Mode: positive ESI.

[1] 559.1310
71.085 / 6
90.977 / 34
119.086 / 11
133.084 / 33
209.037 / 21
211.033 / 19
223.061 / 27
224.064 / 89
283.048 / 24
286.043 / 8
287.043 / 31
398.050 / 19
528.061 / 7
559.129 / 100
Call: Low-mass fragments fit 119.086 C9H11+, 71.085 C5H11+. RT = 836 s

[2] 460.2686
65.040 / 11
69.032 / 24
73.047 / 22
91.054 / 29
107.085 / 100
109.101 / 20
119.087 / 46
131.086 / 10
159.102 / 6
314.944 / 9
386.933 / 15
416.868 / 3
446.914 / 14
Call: Ion formula probably C26H38NO6+. A better scan would help confirm this. (p = 0.87). RT = 832 s.
Fragment ions: m/z 91.054 C7H7+; m/z 107.085 C8H11+; m/z 109.101 C8H13+; m/z 131.086 C10H11+; m/z 159.102 C8H15O3+

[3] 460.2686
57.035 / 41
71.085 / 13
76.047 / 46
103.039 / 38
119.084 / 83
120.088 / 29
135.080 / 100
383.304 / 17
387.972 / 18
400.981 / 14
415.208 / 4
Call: Ion formula probably C26H38NO6+. (p = 0.61). RT = 832 s.
Fragment ions: m/z 71.085 C5H11+; m/z 103.039 C4H7O3+; m/z 119.084 C9H11+; m/z 135.080 C9H11O+

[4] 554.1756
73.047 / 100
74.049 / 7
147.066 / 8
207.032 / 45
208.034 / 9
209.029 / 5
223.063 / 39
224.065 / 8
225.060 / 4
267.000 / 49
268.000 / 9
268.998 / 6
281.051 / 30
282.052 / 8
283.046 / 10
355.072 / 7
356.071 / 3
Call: Reads as siloxane background ion. (p = 0.95). RT = 837 s

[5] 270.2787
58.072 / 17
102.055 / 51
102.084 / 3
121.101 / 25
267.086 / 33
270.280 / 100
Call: No annotation. RT = 830 s

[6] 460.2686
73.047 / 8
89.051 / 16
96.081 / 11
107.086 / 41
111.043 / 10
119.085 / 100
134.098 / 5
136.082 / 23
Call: Ion formula probably C26H38NO6+. A better scan would help confirm this. (p = 0.86). RT = 832 s.
Fragment ions: m/z 96.081 C6H10N+; m/z 107.086 C8H11+; m/z 111.043 C6H7O2+; m/z 119.085 C9H11+

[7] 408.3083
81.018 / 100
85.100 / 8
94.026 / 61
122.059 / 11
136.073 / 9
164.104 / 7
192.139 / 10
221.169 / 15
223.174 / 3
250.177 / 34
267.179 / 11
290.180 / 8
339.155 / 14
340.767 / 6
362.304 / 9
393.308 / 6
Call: Low-mass fragments fit 85.100 C6H13+. Tentative formulas, best first: C22H43NNaO4+ 0.09. RT = 829 s

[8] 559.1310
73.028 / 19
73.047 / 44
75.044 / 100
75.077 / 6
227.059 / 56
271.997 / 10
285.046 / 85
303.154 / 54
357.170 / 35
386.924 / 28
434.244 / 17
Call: Low-mass fragments fit 75.044 C3H7O2+, 73.028 C3H5O2+. RT = 838 s

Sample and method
Acquired on: 6545 Q-TOF LC/MS
Run details: run type: blank
Dataset: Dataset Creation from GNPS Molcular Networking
